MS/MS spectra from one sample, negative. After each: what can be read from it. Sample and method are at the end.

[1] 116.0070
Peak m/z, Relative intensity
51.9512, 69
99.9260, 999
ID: Composition C4H3O4-; not identified further. What was isolated is the M+1 isotope of that ion. The spectrum may be mixed. Observed at 6.8 min. CE 40.

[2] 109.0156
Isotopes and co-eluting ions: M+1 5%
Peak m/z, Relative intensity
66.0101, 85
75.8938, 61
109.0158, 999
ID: Tentative composition C3HN4O-. This scan alone may not settle the call. Observed at 6.8 min. CE 40.

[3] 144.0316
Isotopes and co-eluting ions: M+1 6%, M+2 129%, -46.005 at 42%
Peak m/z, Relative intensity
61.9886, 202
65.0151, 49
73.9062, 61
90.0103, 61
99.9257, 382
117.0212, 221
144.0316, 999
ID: Tentative composition C6H2N5-. Observed at 6.8 min. CE 40.

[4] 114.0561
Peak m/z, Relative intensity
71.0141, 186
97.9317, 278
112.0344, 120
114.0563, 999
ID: C5H8NO2-; most likely C5H9NO2 as [M-H]-. No structure assigned. Observed at 6.8 min. CE 40.

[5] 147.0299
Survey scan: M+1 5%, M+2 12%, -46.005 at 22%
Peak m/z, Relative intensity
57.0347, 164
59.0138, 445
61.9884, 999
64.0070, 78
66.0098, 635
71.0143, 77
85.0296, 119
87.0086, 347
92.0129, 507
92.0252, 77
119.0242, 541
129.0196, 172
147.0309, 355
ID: Composition C5H7O5-; not identified further. Observed at 6.7 min. CE 40.

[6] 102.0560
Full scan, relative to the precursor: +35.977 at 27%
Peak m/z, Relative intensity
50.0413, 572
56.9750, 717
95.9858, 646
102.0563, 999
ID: Tentative composition C4H8NO2-. Much of the strong signal is not assigned to this ion. Observed at 6.8 min. CE 50.

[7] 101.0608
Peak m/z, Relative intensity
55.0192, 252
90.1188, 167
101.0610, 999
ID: C5H9O2-; most likely C5H10O2 as [M-H]-. No structure assigned. This scan alone may not settle the call. The spectrum may be mixed. Observed at 6.8 min. CE 50.
Ranked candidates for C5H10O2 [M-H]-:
- Propyl acetate, CCCOC(C)=O: 0.13
- other: 0.87
Peaks:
- 101.0610 = C5H9O2- precursor
- 55.0192 = C3H3O- loss of C2H6O

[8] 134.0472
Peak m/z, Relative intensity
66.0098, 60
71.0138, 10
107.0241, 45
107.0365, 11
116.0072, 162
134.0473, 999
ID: Composition C5H4N5-; not identified further. The spectrum may be mixed. Observed at 6.7 min. CE 10.

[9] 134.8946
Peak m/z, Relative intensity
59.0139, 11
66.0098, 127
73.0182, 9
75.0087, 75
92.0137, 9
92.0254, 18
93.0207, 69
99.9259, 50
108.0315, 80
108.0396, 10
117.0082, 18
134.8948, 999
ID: Not annotated. Observed at 6.8 min. CE 40.

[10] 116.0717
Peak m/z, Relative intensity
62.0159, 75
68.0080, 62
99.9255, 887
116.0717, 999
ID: Composition C5H10NO2-; not identified further. The spectrum may be mixed. Observed at 6.8 min. CE 30.

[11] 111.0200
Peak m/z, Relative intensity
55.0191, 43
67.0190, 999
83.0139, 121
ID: C4H3N2O2-; most likely C4H4N2O2 as [M-H]-. No structure assigned. The spectrum may be mixed. Observed at 6.8 min. CE 30.

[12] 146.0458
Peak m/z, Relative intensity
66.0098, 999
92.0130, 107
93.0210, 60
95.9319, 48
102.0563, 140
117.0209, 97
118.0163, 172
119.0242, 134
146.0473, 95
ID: Composition C5H8NO4-; not identified further. The spectrum may be mixed. Observed at 6.7 min. CE 50.

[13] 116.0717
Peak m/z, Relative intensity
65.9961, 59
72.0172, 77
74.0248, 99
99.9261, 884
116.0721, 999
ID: Tentative composition C5H10NO2-. The spectrum may be mixed. Observed at 6.7 min. CE 30.

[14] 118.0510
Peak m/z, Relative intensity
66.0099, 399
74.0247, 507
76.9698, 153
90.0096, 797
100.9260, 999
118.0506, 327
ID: Composition C4H8NO3-; not identified further. The spectrum may be mixed. Observed at 6.8 min. CE 25.

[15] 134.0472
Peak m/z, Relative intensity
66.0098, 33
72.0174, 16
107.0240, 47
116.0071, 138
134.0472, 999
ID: Composition C5H4N5-; not identified further. The spectrum may be mixed. Observed at 6.8 min. CE 10.

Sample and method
Mass spectrometer: Thermo Orbitrap Exploris 120
Run type: pooled QC
Sample: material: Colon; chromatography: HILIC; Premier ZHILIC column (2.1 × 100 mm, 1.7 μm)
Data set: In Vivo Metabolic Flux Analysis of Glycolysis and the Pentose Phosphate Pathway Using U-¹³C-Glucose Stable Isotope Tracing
